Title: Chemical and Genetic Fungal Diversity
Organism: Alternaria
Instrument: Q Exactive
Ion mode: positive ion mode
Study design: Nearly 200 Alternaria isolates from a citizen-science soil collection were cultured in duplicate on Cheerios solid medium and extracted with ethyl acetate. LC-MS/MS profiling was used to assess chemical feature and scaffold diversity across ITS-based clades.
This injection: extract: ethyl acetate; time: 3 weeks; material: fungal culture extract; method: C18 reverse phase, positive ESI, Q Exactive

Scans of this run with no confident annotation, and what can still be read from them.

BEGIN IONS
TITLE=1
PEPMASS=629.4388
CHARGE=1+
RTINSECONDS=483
629.4376 100 C36H62NaO7+ (precursor)
333.2036 33 C18H30NaO4+
315.1930 13 C18H28NaO3+
335.2187 11 C18H32NaO4+
351.2142 10 C18H32NaO5+
611.4271 9 C36H60NaO6+
334.2069 9
317.2085 7 C18H30NaO3+
306.2792 6
319.2242 4 C18H32NaO3+
END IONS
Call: Ion formula probably C36H62NaO7+. Estimated probability 0.56.

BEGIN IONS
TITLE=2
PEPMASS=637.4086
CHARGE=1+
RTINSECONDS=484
637.4095 100 C37H58NaO7+ (precursor)
315.1931 19 C18H28NaO3+
313.1774 18 C18H26NaO3+
293.2118 13 C18H29O3+
605.3821 11 C36H54NaO6+
137.0598 10 C8H9O2+
330.1802 7 C18H27NaO4+•
81.0700 6 C6H9+
95.0856 6 C7H11+
345.2046 6 C19H30NaO4+
END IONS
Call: Ion C37H58NaO7+, likely [M+Na]+ of C37H58O7; structure open. Estimated probability 0.83.

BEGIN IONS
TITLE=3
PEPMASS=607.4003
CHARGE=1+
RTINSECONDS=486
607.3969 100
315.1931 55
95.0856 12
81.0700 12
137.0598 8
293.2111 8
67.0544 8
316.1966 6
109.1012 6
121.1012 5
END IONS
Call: Low-mass fragments fit 137.0598 C8H9O2+, 109.1012 C8H13+, 95.0856 C7H11+, 81.0700 C6H9+, 67.0544 C5H7+.

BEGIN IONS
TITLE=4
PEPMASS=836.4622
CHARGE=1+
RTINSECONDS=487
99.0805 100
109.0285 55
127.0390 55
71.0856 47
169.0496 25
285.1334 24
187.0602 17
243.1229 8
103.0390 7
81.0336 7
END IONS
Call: Low-mass fragments fit 169.0496 C8H9O4+, 127.0390 C6H7O3+, 109.0285 C6H5O2+, 103.0390 C4H7O3+, 99.0805 C6H11O+, 81.0336 C5H5O+, 71.0856 C5H11+.

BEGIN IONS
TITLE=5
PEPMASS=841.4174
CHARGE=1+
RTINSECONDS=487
841.4171 100 C40H66NaO17+ (precursor)
99.0805 27 C6H11O+
71.0856 24 C5H11+
127.0390 19 C6H7O3+
109.0285 10 C6H5O2+
725.3345 9 C34H54NaO15+
781.3964 7 C38H62NaO15+
81.0336 4 C5H5O+
97.0285 4 C5H5O2+
187.0603 3 C8H11O5+
END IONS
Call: Ion formula probably C40H66NaO17+. Estimated probability 0.64.

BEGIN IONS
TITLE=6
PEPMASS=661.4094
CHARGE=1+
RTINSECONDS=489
521.3605 100 C32H50NaO4+
661.4044 99 C39H58NaO7+ (precursor)
293.2112 62 C18H29O3+
137.0598 54 C8H9O2+
294.2145 47
109.0648 25 C7H9O+
165.1275 21 C11H17O+
522.3640 20
81.0700 17 C6H9+
138.0632 14
END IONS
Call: Ion formula probably C39H58NaO7+. A better scan would help confirm this. Estimated probability 0.70.

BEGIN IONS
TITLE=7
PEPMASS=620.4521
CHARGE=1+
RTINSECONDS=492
585.4147 100 C36H57O6+
137.0598 82 C8H9O2+
307.2823 57
306.2791 51 C20H36NO+
293.2113 50 C18H29O3+
109.0648 44 C7H9O+
71.0856 43 C5H11+
81.0699 42 C6H9+
603.4272 42 C36H59O7+
95.0856 38 C7H11+
END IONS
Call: Ion formula probably C36H62NO7+. Estimated probability 0.78.

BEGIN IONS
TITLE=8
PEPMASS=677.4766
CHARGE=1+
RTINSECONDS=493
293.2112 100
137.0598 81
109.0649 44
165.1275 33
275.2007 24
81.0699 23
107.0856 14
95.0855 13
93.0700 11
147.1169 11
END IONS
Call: Ranked ion formulas (unconfirmed): C43H65O6+, score 0.75; C35H69N2O8S+, score 0.09. The first would be C43H64O6 as [M+H]+. If C43H65O6+: assigned ions: 293.2112 C18H29O3+, 275.2007 C18H27O2+, 165.1275 C11H17O+, 147.1169 C11H15+, 137.0598 C8H9O2+, 109.0649 C7H9O+, 107.0856 C8H11+, 95.0855 C7H11+, 93.0700 C7H9+, 81.0699 C6H9+.

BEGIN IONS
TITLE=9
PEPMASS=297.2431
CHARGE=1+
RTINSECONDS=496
256.2638 100
279.2321 91 C18H31O2+
99.0805 78 C6H11O+
71.0848 70 C5H11+
81.0690 56 C6H9+
95.0856 51 C7H11+
147.1170 40 C11H15+
67.0536 32 C5H7+
109.1013 30 C8H13+
83.0847 28 C6H11+
END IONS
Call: The ion is C18H33O3+. Estimated probability 1.00.

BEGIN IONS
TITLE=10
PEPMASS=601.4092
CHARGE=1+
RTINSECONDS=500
293.2113 100 C18H29O3+
137.0598 75 C8H9O2+
291.1956 44 C18H27O3+
200.1647 36
95.0856 34 C7H11+
201.1680 32
109.0649 29 C7H9O+
413.3051 27 C27H41O3+
81.0700 25 C6H9+
165.1275 23 C11H17O+
END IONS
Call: Ion formula probably C36H57O7+. Estimated probability 0.56.

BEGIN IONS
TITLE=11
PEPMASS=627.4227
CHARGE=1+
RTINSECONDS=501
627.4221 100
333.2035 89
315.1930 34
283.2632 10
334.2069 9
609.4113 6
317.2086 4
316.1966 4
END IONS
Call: Ranked ion formulas (unconfirmed): C34H63N2O4S2+, score 0.08.

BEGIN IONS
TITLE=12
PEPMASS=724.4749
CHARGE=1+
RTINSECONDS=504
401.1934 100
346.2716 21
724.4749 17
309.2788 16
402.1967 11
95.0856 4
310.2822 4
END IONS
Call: Ranked ion formulas (unconfirmed): C36H71NO11P+, score 0.26.

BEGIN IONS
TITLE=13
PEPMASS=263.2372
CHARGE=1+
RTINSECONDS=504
263.2369 100 C18H31O+ (precursor)
95.0856 59 C7H11+
81.0699 57 C6H9+
245.2264 44 C18H29+
109.1012 39 C8H13+
67.0544 32 C5H7+
123.1168 21 C9H15+
121.1012 18
133.1012 16
147.1168 16 C11H15+
END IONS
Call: The ion is C18H31O+. Class: Fatty Acyls. Estimated probability 1.00.

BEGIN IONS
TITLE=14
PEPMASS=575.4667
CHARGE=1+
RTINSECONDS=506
81.0699 100 C6H9+
95.0856 82 C7H11+
67.0544 60 C5H7+
147.1169 50 C11H15+
123.1169 42 C9H15+
279.2319 42 C18H31O2+
575.4644 41 C36H63O5+ (precursor)
109.1012 39 C8H13+
163.0390 38 C9H7O3+
165.1275 28 C11H17O+
END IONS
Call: Ion formula probably C36H63O5+.

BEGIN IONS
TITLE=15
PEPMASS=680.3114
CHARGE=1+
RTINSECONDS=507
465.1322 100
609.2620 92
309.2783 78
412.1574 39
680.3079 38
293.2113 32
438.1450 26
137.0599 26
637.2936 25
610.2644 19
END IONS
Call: Ranked ion formulas (unconfirmed): C30H50NO16+, score 0.52. If C30H50NO16+: fragment formulas: 438.1450 C13H28NO15+, 309.2783 C20H37O2+, 293.2113 C18H29O3+, 137.0599 C8H9O2+.

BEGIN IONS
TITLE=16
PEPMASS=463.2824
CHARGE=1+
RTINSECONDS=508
463.2819 100 C28H40NaO4+ (precursor)
355.2244 19 C21H32NaO3+
303.2320 10 C20H31O2+
285.2215 5 C20H29O+
161.1326 4 C12H17+
445.3320 4
253.1952 4 C19H25+
271.2060 3 C19H27O+
356.2279 3
396.2510 2
END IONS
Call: Ion C28H40NaO4+, likely [M+Na]+ of C28H40O4; structure open. Estimated probability 0.79.
Chance of each structure for C28H40O4 [M+Na]+: Jiangxienone, CC(C)C(C)C=CC(C)C1CCC2C(=CC(=O)OC3(C)CCC=CC3=O)C(=O)CCC21C (43%); none of these (57%)

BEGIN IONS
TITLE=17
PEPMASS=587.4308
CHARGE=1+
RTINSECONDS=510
293.2112 100 C18H29O3+
137.0598 83 C8H9O2+
109.0649 45 C7H9O+
165.1275 37 C11H17O+
81.0700 35 C6H9+
277.2163 32 C18H29O2+
294.2145 31
295.2267 27 C18H31O3+
67.0544 24 C5H7+
587.4267 23 C36H59O6+ (precursor)
END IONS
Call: Ion formula probably C36H59O6+. Estimated probability 0.81.

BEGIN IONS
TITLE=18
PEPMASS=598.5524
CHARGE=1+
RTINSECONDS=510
200.1647 100 C11H22NO2+
598.5522 99 C35H72N3O4+ (precursor)
306.2792 12 C20H36NO+
293.2114 10 C18H29O3+
137.0598 9 C8H9O2+
382.3679 8 C24H48NO2+
182.1542 6 C11H20NO+
201.1680 5
81.0700 5 C6H9+
95.0856 5 C7H11+
END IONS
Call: Ion formula probably C35H72N3O4+. Estimated probability 0.50.

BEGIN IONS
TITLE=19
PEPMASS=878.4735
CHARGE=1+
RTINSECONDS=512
109.0285 100 C6H5O2+
127.0390 74 C6H7O3+
99.0805 51 C6H11O+
169.0496 36 C8H9O4+
71.0856 32 C5H11+
187.0602 26 C8H11O5+
285.1334 20 C14H21O6+
81.0336 8 C5H5O+
103.0391 7 C4H7O3+
139.0391 6 C7H7O3+
END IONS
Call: Ion C42H72NO18+, likely [M+NH4]+ of C42H68O18; structure open. Estimated probability 0.83.

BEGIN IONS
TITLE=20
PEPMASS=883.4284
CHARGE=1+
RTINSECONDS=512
883.4284 100 C42H68NaO18+ (precursor)
127.0390 25 C6H7O3+
99.0805 24 C6H11O+
71.0856 22 C5H11+
109.0285 17 C6H5O2+
767.3447 11 C36H56NaO16+
823.4076 10 C40H64NaO16+
187.0602 6 C8H11O5+
81.0336 5 C5H5O+
169.0496 4 C8H9O4+
END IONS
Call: Ion C42H68NaO18+, likely [M+Na]+ of C42H68O18; structure open. Estimated probability 0.78.

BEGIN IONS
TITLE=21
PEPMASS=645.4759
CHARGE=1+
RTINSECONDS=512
337.2738 100 C21H37O3+
81.0700 37 C6H9+
95.0856 33 C7H11+
137.0598 28 C8H9O2+
109.1013 20 C8H13+
121.1013 20
107.0856 20 C8H11+
293.2110 19 C18H29O3+
69.0700 18 C5H9+
109.0649 18 C7H9O+
END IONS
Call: Ion formula probably C39H65O7+. Estimated probability 0.63.

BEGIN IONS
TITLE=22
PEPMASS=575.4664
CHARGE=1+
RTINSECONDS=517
81.0700 100 C6H9+
95.0856 99 C7H11+
67.0544 66 C5H7+
109.1013 50 C8H13+
557.4564 39 C36H61O4+
69.0700 36 C5H9+
123.1169 34 C9H15+
83.0856 32 C6H11+
121.1013 31
279.2321 30 C18H31O2+
END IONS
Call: Ion formula probably C36H63O5+. Class: Glycerolipids. Estimated probability 0.86.

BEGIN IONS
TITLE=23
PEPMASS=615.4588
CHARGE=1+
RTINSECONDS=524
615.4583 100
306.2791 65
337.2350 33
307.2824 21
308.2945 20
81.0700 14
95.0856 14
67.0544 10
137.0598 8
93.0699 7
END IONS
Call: Ion formula probably C36H64NaO6+. A better scan would help confirm this.

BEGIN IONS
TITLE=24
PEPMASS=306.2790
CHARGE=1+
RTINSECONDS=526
306.2792 100 C20H36NO+ (precursor)
137.0598 20
109.0649 13 C7H9O+
81.0700 7 C6H9+
165.1275 6 C11H17O+
95.0856 5 C7H11+
67.0544 4 C5H7+
93.0699 4 C7H9+
98.0601 4 C5H8NO+
69.0700 3 C5H9+
END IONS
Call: The ion is C20H36NO+. This ion alone may not settle the call. Estimated probability 0.95.

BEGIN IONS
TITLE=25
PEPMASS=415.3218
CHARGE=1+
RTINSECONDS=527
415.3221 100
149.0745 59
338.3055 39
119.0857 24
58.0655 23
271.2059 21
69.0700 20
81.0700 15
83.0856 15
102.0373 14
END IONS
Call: Ion C27H43O3+, likely [M+H]+ of C27H42O3; structure open.

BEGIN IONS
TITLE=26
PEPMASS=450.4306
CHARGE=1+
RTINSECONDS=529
368.3523 100 C23H46NO2+
311.2945 43 C20H39O2+
102.0915 26 C5H12NO+
394.3679 21 C25H48NO2+
450.4310 17 C29H56NO2+ (precursor)
128.1071 14 C7H14NO+
369.3555 14
409.3072 7
312.2981 5
84.0808 4 C5H10N+
END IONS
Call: Ion formula probably C29H56NO2+. A better scan would help confirm this. Estimated probability 0.90.

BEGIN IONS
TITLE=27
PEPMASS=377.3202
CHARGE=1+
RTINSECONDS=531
69.0700 100 C5H9+
377.3199 78 C28H41+ (precursor)
120.0445 53
83.0856 30 C6H11+
157.1013 25 C12H13+
57.0702 22 C4H9+
81.0699 21 C6H9+
251.1792 19 C19H23+
159.1169 17 C12H15+
95.0856 11 C7H11+
END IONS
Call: Ion C28H41+, likely [M+H-2H2O]+ of C28H44O2; structure open. Class: Steroids and steroid derivatives. Estimated probability 0.81.
Chance of each structure for C28H44O2 [M+H-2H2O]+: 5,6-Epoxyergosterol, CC(C)C(C)C=CC(C)C1CCC2C3=CC4OC45CC(O)CCC5(C)C3CCC21C (20%); CC(C)C(C)C=CC(C)C1CCC2C3=CCC4(O)CC(O)CCC4(C)C3=CCC21C (in silico) (4%); CC(C)C(C)C=CC(C)C1CCC2C3=CC(O)C4=CC(O)CCC4(C)C3CCC21C (in silico) (4%); none of these (72%)

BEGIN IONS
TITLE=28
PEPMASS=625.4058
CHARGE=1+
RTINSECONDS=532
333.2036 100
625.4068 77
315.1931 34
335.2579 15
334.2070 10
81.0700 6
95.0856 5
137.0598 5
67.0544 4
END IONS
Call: Low-mass fragments fit 95.0856 C7H11+, 81.0700 C6H9+.

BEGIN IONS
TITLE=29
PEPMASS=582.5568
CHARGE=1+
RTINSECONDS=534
582.5568 100 C35H72N3O3+ (precursor)
184.1697 97 C11H22NO+
170.1540 9 C10H20NO+
200.1646 6 C11H22NO2+
382.3679 5 C24H48NO2+
185.1732 5
127.1118 4 C8H15O+
END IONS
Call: Ion formula probably C35H72N3O3+. A better scan would help confirm this. Estimated probability 0.72.

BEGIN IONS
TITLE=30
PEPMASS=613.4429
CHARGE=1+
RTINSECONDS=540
613.4432 100 C36H62NaO6+ (precursor)
335.2192 22 C18H32NaO4+
595.4332 9 C36H60NaO5+
333.2036 9 C18H30NaO4+
306.2791 4
315.1931 3 C18H28NaO3+
334.2068 2
336.2225 2
317.2088 2 C18H30NaO3+
596.4376 2
END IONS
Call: Ion C36H62NaO6+, likely [M+Na]+ of C36H62O6; structure open. A better scan would help confirm this. Estimated probability 0.73.

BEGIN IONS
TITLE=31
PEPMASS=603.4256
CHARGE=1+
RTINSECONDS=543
293.2113 100 C18H29O3+
137.0599 37 C8H9O2+
165.1275 19 C11H17O+
109.0649 13 C7H9O+
275.2007 11 C18H27O2+
294.2146 10
81.0700 6 C6H9+
95.0492 4 C6H7O+
415.3208 4 C27H43O3+
END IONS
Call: Ion formula probably C36H59O7+. Estimated probability 0.77.

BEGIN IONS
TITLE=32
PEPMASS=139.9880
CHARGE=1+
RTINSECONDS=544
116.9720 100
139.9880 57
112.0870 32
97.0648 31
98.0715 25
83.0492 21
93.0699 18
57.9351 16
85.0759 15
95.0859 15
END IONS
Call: Not annotated.

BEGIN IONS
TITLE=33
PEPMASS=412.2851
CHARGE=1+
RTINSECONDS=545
214.1075 100
182.1178 71 C10H16NO2+
412.2830 52 C26H38NO3+ (precursor)
69.0700 42 C5H9+
394.2740 25 C26H36NO2+
170.1176 18 C9H16NO2+
213.1639 16 C16H21+
83.0856 14 C6H11+
95.0856 13 C7H11+
353.2839 12 C25H37O+
END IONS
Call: The ion is C26H38NO3+. Class: Prenol lipids. Estimated probability 0.99.

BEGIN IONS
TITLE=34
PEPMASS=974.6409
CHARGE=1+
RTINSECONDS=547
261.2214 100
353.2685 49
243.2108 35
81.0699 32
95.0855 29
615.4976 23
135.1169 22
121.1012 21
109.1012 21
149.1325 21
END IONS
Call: Low-mass fragments fit 149.1325 C11H17+, 135.1169 C10H15+, 109.1012 C8H13+, 95.0855 C7H11+, 81.0699 C6H9+.
